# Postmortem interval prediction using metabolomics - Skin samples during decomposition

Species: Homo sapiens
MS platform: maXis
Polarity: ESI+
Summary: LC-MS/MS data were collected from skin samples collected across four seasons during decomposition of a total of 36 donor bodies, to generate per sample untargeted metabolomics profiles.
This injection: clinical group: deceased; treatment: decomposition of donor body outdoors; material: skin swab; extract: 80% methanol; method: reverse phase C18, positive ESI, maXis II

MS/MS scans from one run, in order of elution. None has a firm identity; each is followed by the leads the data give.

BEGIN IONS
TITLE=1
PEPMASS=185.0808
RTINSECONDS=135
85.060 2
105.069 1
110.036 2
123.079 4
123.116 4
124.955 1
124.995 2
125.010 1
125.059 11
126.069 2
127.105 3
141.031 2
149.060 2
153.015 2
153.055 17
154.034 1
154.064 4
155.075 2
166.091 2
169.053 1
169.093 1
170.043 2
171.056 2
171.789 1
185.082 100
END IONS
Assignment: Fragment formulas: 153.055 C8H9O3+, 149.060 C9H9O2+, 125.059 C7H9O2+, 123.079 C8H11O+, 105.069 C8H9+. Likely formula C9H12O4 ([M+H]+, ion C9H13O4+).
Ranked candidates for C9H12O4 [M+H]+: 3,4,5-Trimethoxyphenol, COc1cc(O)cc(OC)c1OC, p=0.12 | methyl 4-oxo-2-propylfuran-3-carboxylate, CCCC1=C(C(=O)OC)C(=O)CO1, p=0.04 | 2,4,5-trimethoxyphenol, COc1cc(OC)c(OC)cc1O, p=0.03 | not listed, p=0.81

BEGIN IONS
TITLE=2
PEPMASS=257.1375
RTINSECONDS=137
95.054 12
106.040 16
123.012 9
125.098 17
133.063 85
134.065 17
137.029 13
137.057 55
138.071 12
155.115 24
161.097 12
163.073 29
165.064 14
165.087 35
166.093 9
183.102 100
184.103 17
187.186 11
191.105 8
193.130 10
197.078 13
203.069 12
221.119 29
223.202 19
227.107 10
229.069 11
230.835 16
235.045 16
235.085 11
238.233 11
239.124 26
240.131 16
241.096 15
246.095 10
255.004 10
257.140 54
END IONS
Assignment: Tentative composition C13H21O5+. This scan alone may not settle the call. Some main peaks are unassigned, so the spectrum may be mixed.

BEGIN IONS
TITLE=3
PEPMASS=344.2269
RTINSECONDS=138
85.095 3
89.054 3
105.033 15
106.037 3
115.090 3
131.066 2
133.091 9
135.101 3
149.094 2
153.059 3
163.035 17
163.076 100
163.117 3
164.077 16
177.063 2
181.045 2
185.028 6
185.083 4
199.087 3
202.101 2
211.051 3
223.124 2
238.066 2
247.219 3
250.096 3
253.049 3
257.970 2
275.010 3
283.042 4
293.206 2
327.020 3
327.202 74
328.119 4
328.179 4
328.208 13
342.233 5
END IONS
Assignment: [M+NH4]+ of C14H30O8, probably heptaethylene glycol, OCCOCCOCCOCCOCCOCCOCCO. Class: Organooxygen compounds. This scan alone may not settle the call.
Ranked candidates for C14H30O8 [M+NH4]+: heptaethylene glycol, OCCOCCOCCOCCOCCOCCOCCO, p=0.86 | not listed, p=0.14

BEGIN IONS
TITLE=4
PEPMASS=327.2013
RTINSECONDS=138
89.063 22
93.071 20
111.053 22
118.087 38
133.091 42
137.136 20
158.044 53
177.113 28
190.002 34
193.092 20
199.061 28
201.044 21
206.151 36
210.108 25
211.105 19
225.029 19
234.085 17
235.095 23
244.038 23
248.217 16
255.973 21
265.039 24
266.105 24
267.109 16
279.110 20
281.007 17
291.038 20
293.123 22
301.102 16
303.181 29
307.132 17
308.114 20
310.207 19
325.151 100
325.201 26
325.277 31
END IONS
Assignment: Fragments with one fitting formula: 118.087 C5H12NO2+, 93.071 C7H9+.

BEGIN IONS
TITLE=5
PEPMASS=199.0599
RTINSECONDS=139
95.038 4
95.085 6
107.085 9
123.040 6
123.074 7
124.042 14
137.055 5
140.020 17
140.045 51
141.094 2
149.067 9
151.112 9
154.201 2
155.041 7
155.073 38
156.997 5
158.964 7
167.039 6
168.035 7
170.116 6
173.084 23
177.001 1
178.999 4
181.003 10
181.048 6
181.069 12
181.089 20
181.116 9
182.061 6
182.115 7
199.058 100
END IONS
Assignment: Tentatively Syringic acid, COc1cc(C(=O)O)cc(OC)c1O (C9H10O5, [M+H]+).

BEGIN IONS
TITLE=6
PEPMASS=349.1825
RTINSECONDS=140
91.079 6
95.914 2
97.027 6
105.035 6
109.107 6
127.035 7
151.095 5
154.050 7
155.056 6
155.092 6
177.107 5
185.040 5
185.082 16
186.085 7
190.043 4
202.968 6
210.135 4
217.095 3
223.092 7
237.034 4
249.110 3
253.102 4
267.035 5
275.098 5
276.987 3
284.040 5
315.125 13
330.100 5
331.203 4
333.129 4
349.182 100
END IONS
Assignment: Ion formula C14H30NaO8+; adduct and structure open. This ion alone may not settle the call.

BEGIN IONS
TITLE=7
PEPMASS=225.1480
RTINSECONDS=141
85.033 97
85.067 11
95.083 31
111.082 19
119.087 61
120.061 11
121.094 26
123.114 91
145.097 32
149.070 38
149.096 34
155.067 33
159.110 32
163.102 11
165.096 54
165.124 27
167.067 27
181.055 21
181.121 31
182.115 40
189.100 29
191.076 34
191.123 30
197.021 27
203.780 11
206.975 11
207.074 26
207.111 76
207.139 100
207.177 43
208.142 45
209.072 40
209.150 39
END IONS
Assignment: Precursor loses H2O to 207.139. Fragments with one fitting formula: 111.082 C7H11O+, 85.067 C5H9O+.

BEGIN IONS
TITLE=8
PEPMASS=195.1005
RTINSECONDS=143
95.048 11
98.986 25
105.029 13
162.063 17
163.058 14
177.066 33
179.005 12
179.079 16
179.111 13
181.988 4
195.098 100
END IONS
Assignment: Tentative composition C9H16NaO3+. This scan alone may not settle the call.
